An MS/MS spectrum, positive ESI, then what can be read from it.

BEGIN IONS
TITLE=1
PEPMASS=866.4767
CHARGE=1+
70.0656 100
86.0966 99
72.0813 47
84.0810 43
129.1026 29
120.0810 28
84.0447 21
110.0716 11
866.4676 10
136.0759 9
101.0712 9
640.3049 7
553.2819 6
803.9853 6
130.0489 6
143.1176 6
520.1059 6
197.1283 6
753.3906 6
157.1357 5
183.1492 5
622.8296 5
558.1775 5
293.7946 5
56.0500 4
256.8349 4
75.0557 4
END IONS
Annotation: Tentative composition C43H64N9O10+. Another ion of the same compound would help confirm this. (p = 0.56). Observed at 3.8 min.
Peak formulas, by exact mass: 753.3906 C37H53N8O9+; 640.3049 C26H42N9O10+; 197.1283 C10H17N2O2+; 183.1492 C10H19N2O+; 143.1176 C7H15N2O+; 136.0759 C8H10NO+; 120.0810 C8H10N+; 110.0716 C5H8N3+; 101.0712 C4H9N2O+; 86.0966 C5H12N+; 84.0810 C5H10N+; 84.0447 C4H6NO+; 72.0813 C4H10N+; 70.0656 C4H8N+; 56.0500 C3H6N+

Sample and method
Organism or sample type: Mus musculus
Instrument: Q Exactive
Material: duodenum
Extract: methanol-water (1:1)
Method: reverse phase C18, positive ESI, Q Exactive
Title: ABX 3D Mouse Plates 1-16
MassIVE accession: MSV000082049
